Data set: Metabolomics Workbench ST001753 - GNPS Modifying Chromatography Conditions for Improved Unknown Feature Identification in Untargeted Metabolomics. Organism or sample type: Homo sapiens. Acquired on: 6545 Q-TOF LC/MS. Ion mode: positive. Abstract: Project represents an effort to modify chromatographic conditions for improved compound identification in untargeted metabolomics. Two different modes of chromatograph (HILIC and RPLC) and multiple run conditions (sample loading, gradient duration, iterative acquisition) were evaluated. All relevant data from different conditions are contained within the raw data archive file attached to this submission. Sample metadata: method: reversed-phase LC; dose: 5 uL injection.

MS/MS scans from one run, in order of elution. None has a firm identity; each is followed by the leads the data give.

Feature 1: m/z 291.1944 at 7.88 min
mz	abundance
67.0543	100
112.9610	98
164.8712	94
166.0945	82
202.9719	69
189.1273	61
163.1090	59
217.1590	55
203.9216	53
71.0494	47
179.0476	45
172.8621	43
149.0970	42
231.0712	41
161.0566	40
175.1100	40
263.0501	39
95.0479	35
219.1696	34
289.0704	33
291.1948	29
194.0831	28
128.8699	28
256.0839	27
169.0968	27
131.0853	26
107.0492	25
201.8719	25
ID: Fragments with one fitting formula: 149.0970 C10H13O+, 131.0853 C10H11+, 67.0543 C5H7+. Formula: undetermined. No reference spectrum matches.

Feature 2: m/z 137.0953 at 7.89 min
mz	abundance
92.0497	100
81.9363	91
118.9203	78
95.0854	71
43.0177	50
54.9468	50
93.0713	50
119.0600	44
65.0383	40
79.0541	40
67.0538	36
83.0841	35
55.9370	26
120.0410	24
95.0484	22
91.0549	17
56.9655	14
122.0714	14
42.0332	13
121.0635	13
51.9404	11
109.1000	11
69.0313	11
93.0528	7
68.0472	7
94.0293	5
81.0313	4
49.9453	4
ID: Ion formula probably C9H13O+. The call may need more than this one scan. Much of the strong signal is not assigned to this ion.

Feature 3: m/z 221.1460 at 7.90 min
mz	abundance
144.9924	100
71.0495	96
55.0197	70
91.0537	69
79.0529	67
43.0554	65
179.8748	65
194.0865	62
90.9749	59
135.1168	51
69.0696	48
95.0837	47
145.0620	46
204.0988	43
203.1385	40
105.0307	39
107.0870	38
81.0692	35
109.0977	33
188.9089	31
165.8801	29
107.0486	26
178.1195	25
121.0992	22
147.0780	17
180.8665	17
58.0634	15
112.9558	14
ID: Formula: undetermined. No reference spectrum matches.

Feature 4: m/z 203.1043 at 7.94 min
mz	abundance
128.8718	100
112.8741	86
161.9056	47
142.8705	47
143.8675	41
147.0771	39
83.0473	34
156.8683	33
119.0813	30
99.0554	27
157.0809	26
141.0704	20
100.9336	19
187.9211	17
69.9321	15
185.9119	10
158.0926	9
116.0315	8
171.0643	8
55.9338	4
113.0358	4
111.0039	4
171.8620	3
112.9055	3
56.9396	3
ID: Ion formula C11H16NaO2+; adduct and structure open. Another ion of the same compound would help confirm this. Much of the strong signal is not assigned to this ion.

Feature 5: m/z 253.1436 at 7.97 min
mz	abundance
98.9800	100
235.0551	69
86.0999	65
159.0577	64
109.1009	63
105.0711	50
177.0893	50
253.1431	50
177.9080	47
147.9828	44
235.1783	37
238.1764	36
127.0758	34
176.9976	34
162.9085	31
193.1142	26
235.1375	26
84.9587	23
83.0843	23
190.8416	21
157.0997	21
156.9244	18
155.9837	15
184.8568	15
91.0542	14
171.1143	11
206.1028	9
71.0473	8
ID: Fragments with one fitting formula: 127.0758 C7H11O2+, 109.1009 C8H13+, 91.0542 C7H7+, 83.0843 C6H11+. Formula: undetermined. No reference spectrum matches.

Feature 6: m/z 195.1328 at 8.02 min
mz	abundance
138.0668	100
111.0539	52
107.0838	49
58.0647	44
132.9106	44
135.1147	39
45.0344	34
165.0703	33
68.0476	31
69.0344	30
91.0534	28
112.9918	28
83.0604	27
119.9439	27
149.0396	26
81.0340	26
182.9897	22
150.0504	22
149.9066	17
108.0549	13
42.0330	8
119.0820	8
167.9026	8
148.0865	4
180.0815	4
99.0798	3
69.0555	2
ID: Fragments with one fitting formula: 58.0647 C3H8N+. Formula: undetermined. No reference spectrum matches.

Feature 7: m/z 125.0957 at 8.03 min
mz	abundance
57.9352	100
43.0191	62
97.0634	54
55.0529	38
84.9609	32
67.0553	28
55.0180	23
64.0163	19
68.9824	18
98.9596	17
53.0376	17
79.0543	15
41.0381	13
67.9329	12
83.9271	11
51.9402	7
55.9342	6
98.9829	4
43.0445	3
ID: Ion formula probably C8H13O+.

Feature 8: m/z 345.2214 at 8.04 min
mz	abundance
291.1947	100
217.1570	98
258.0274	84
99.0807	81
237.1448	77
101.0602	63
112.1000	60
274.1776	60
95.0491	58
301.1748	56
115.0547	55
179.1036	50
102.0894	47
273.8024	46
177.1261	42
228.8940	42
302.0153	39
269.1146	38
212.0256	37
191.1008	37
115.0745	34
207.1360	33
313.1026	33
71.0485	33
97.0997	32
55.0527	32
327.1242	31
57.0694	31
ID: Fragments with one fitting formula: 115.0547 C9H7+, 101.0602 C5H9O2+, 57.0694 C4H9+. Formula: undetermined. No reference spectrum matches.

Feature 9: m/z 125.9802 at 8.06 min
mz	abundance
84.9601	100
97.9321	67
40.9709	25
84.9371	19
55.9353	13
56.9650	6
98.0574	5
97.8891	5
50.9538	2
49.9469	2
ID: Likely inorganic or metal-containing ion.

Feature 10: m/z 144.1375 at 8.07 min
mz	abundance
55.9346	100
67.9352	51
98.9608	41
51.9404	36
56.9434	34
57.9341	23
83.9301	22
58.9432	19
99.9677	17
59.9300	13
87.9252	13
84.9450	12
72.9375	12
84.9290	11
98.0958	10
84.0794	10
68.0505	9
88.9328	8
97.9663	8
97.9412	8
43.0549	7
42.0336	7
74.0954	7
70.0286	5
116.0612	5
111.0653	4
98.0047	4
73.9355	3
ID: Fragments with one fitting formula: 98.0958 C6H12N+, 74.0954 C4H12N+, 43.0549 C3H7+, 42.0336 C2H4N+. Formula: undetermined. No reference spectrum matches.

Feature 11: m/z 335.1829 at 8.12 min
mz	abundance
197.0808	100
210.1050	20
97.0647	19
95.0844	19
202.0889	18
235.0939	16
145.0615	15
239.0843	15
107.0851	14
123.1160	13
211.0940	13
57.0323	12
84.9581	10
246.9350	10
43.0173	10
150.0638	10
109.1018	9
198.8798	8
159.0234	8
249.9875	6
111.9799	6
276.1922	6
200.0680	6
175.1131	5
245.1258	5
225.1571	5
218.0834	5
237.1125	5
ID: Fragments with one fitting formula: 109.1018 C8H13+, 107.0851 C8H11+, 57.0323 C3H5O+, 43.0173 C2H3O+. Formula: undetermined. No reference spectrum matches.

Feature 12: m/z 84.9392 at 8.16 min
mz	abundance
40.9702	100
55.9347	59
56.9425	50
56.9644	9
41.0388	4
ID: Likely inorganic or metal-containing ion.

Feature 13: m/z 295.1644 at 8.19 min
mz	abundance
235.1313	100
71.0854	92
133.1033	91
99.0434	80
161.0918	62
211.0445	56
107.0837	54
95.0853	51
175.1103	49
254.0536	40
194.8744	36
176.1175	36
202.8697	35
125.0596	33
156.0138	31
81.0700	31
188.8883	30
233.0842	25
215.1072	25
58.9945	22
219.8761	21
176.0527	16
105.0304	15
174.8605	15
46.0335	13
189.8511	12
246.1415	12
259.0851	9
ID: Fragments with one fitting formula: 95.0853 C7H11+, 81.0700 C6H9+, 71.0854 C5H11+. Formula: undetermined. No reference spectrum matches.

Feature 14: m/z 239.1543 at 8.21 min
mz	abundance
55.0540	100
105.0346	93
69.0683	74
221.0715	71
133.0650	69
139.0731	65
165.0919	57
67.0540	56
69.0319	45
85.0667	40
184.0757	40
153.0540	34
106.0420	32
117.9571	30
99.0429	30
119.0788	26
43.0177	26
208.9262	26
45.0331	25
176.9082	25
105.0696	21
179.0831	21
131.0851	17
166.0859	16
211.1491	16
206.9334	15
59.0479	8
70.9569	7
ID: Fragments with one fitting formula: 165.0919 C10H13O2+, 131.0851 C10H11+, 105.0696 C8H9+, 67.0540 C5H7+, 55.0540 C4H7+. Formula: undetermined. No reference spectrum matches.

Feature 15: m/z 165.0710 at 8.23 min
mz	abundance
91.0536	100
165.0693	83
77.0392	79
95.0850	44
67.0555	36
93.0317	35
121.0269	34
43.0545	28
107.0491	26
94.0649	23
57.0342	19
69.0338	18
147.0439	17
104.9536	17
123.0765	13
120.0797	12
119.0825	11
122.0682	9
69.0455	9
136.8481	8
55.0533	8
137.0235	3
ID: Fragments with one fitting formula: 91.0536 C7H7+, 57.0342 C3H5O+, 55.0533 C4H7+, 43.0545 C3H7+. Commonly read as 91.0536 (benzyl or tropylium), though other structures fit. Formula: undetermined. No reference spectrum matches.

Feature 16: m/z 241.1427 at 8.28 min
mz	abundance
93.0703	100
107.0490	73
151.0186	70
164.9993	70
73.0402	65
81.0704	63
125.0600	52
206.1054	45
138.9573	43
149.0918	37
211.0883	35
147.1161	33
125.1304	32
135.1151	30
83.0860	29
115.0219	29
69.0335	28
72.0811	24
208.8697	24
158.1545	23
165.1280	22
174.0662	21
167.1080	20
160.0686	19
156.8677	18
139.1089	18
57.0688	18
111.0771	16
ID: Ion formula probably C13H21O4+. Much of the strong signal is not assigned to this ion.

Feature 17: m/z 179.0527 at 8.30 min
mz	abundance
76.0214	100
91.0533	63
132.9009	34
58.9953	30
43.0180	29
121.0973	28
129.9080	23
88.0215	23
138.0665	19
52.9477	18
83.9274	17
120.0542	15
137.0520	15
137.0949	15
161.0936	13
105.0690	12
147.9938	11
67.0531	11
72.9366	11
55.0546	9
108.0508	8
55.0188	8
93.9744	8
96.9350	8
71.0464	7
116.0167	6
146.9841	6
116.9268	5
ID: Fragments with one fitting formula: 55.0546 C4H7+, 55.0188 C3H3O+, 43.0180 C2H3O+. Formula: undetermined. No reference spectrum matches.

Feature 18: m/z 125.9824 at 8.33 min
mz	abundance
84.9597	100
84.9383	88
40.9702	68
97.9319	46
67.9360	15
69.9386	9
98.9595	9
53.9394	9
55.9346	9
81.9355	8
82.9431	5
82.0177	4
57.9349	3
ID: Likely inorganic or metal-containing ion.

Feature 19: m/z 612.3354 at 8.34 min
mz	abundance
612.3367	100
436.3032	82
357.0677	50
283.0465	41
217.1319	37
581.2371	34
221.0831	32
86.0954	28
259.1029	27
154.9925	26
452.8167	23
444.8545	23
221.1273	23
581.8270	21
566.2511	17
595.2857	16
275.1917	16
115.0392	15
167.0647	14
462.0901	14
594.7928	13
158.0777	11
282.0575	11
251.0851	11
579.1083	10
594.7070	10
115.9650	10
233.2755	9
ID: Losses from the precursor: C6H8O6 to 436.3032. Fragments with one fitting formula: 115.0392 C5H7O3+, 86.0954 C5H12N+. Commonly read as 86.0954 (leucine or isoleucine immonium), though other structures fit. Formula: undetermined. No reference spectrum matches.
